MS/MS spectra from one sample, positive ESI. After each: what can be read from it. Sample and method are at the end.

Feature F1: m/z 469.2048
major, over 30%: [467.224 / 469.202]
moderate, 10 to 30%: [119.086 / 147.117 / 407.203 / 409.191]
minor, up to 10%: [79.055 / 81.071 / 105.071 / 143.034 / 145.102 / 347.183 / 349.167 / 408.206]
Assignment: Tentative composition C21H34NaO10+. This ion alone may not settle the call. It comes off at 193 s.

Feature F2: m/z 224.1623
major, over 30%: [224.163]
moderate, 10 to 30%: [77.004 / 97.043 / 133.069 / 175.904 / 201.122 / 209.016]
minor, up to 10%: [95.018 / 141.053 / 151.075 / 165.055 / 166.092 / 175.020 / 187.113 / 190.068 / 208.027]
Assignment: Composition C11H23NNaO2+; not identified further. This ion alone may not settle the call. It comes off at 185 s.

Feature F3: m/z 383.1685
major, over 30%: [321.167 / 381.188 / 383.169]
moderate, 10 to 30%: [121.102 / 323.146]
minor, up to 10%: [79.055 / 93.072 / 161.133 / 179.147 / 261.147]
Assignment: C17H28NaO8+; most likely C17H28O8 as [M+Na]+. No structure assigned. It comes off at 184 s.

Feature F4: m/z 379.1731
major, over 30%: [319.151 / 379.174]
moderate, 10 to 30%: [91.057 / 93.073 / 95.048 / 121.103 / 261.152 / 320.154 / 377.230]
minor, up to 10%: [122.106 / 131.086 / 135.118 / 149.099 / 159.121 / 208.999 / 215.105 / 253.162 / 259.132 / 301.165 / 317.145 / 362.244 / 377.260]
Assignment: Tentative composition C18H28NaO7+. It comes off at 181 s.
Assigned peaks: 379.174: C18H28NaO7+ (precursor); 319.151: C16H24NaO5+ (C2H4O2 lost); 215.105: C12H16NaO2+; 135.118: C10H15+; 131.086: C10H11+; 95.048: C4H8NaO+

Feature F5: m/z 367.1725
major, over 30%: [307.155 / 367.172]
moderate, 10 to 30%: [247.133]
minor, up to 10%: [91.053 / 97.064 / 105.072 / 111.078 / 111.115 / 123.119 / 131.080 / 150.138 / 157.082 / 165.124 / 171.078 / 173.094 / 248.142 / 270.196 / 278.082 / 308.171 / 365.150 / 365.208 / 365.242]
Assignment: Formula: undetermined. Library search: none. It comes off at 177 s.

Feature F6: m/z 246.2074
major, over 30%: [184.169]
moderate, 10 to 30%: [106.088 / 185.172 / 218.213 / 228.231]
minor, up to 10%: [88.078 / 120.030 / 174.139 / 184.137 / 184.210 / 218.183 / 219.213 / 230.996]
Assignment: C13H28NO3+; most likely C13H27NO3 as [M+H]+. No structure assigned. This scan alone may not settle the call. It comes off at 186 s.
Structure candidates for C13H27NO3 [M+H]+, most likely first: N-[2-(2-hydroxyethoxy)ethyl]nonanamide, CCCCCCCCC(=O)NCCOCCO: 0.28; something else: 0.72
Assigned peaks: 218.213: C12H28NO2+ (CO lost); 184.169: C11H22NO+ (C2H6O2 lost)

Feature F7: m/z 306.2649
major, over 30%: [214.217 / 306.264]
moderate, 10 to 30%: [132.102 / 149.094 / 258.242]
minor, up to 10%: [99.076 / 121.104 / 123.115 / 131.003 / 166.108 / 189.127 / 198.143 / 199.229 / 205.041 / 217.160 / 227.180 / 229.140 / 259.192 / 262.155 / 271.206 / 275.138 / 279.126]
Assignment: Tentative composition C16H36NO4+. This scan alone may not settle the call. It comes off at 193 s.

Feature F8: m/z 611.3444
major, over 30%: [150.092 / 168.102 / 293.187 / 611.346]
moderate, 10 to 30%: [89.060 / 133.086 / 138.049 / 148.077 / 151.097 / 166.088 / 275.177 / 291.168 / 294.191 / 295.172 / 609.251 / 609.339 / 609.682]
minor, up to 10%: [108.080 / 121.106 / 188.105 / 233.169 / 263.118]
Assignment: C33H47N4O7+; most likely C33H46N4O7 as [M+H]+. No structure assigned. This scan alone may not settle the call. It comes off at 178 s.
Assigned peaks: 611.346: C33H47N4O7+ (precursor); 295.172: C20H23O2+; 293.187: C16H25N2O3+; 275.177: C16H23N2O2+; 263.118: C17H15N2O+; 168.102: C9H14NO2+; 150.092: C9H12NO+; 148.077: C9H10NO+

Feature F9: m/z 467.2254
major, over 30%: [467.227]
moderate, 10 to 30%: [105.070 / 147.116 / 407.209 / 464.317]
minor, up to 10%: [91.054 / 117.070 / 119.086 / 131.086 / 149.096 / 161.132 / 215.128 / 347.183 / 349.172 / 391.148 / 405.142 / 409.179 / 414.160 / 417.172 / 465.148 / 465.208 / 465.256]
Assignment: Tentative composition C22H36NaO9+. This scan alone may not settle the call. It comes off at 194 s.

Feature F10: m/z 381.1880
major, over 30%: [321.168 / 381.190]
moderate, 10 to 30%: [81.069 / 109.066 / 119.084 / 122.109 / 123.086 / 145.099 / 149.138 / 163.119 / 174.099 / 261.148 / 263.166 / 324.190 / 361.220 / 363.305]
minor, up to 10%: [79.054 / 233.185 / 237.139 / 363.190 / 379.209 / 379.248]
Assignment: Tentative composition C18H30NaO7+. It comes off at 192 s.

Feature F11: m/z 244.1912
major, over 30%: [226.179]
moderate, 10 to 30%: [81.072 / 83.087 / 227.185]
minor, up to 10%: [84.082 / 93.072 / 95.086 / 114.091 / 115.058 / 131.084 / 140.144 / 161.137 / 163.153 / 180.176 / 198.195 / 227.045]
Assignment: Composition C13H26NO3+; not identified further. This scan alone may not settle the call. It comes off at 177 s.

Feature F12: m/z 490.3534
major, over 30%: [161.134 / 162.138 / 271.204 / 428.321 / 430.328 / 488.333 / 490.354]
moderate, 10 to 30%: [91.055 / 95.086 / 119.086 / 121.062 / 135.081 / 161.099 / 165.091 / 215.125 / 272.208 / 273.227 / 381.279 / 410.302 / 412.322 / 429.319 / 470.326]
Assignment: Composition C29H48NO5+; not identified further. This scan alone may not settle the call. It comes off at 195 s.

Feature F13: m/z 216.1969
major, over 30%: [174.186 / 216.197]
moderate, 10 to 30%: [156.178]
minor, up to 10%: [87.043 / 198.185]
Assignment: C12H26NO2+; most likely C12H25NO2 as [M+H]+. No structure assigned. This scan alone may not settle the call. It comes off at 189 s.
Structure candidates for C12H25NO2 [M+H]+, most likely first: CC(=O)NCCCCCCCCCCO (in silico): 0.13; CCCCCCCCN(CCO)C(C)=O (in silico): 0.04; something else: 0.83
Assigned peaks: 216.197: C12H26NO2+ (precursor); 198.185: C12H24NO+ (H2O lost); 174.186: C10H24NO+ (C2H2O lost)

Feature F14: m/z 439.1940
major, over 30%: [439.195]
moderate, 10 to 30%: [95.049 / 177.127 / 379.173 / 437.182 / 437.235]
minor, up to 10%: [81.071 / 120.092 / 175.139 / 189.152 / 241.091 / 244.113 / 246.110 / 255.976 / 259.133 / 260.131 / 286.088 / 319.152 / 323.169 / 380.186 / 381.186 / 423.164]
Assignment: Tentative composition C20H32NaO9+. This scan alone may not settle the call. It comes off at 181 s.

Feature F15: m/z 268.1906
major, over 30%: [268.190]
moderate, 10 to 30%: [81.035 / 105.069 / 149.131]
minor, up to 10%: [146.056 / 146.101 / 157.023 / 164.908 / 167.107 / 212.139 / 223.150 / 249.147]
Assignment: Tentative composition C15H26NO3+. It comes off at 187 s.

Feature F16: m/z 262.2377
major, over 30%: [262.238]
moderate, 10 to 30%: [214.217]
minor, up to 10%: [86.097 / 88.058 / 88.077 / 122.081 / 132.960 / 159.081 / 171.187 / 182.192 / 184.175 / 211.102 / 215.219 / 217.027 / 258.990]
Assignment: C14H32NO3+; most likely C14H31NO3 as [M+H]+. No structure assigned. This scan alone may not settle the call. It comes off at 193 s.
Assigned peaks: 262.238: C14H32NO3+ (precursor); 214.217: C13H28NO+ (CH4O2 lost); 122.081: C4H12NO3+; 88.077: C4H10NO+; 86.097: C5H12N+

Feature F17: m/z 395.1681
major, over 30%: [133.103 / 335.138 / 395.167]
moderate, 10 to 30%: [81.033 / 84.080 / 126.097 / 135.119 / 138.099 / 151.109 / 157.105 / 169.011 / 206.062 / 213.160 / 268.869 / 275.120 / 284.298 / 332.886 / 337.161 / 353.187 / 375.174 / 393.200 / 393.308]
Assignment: Small ions: 84.080 C5H10N+. Formula: undetermined. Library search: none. It comes off at 194 s.

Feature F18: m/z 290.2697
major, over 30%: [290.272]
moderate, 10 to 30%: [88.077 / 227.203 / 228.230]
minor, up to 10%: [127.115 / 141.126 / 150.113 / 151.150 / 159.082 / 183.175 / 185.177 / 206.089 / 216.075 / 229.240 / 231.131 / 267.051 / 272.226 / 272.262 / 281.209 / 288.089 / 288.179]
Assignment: Composition C16H36NO3+; not identified further. This scan alone may not settle the call. It comes off at 190 s.

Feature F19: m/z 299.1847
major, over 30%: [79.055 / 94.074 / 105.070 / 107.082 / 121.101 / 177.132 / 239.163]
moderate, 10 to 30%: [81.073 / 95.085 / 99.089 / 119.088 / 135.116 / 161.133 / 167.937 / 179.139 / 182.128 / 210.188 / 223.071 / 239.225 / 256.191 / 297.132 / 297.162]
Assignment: Composition C16H27O5+; not identified further. Some main peaks are unassigned, so the spectrum may be mixed. It comes off at 186 s.

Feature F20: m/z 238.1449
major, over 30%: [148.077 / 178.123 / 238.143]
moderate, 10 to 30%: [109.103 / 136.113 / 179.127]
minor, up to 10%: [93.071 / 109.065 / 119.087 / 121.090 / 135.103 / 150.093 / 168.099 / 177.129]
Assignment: C13H20NO3+; most likely C13H19NO3 as [M+H]+. No structure assigned. It comes off at 188 s.
Assigned peaks: 238.143: C13H20NO3+ (precursor); 178.123: C11H16NO+ (C2H4O2 lost); 177.129: C12H17O+ (CH3NO2 lost); 148.077: C9H10NO+ (C4H10O2 lost); 136.113: C9H14N+; 135.103: C6H15O3+; 109.065: C7H9O+

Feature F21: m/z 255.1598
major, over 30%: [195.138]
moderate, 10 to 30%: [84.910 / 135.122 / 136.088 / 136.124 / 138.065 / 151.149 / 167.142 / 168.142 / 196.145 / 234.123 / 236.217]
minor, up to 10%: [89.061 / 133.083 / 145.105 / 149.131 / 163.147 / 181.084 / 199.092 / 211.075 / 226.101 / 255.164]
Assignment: Tentative composition C14H23O4+. This scan alone may not settle the call. It comes off at 186 s.
Assigned peaks: 195.138: C12H19O2+ (C2H4O2 lost); 151.149: C11H19+; 136.088: C9H12O+•

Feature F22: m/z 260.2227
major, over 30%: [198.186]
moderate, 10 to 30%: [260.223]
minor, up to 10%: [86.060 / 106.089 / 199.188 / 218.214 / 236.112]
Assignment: C14H30NO3+; most likely C14H29NO3 as [M+H]+. No structure assigned. This scan alone may not settle the call. It comes off at 189 s.
Structure candidates for C14H29NO3 [M+H]+, most likely first: N-[2-(2-hydroxyethoxy)ethyl]decanamide, CCCCCCCCCC(=O)NCCOCCO: 0.38; N-[3-(2-hydroxyethoxy)propyl]nonanamide, CCCCCCCCC(=O)NCCCOCCO: 0.03; something else: 0.59
Assigned peaks: 260.223: C14H30NO3+ (precursor); 198.186: C12H24NO+ (C2H6O2 lost); 86.060: C4H8NO+

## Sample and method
Source: Homo sapiens
Acquired on: maXis
Extract: 90% ethanol
Material: feces (swab extract)
Data set: AMG 500 09202016
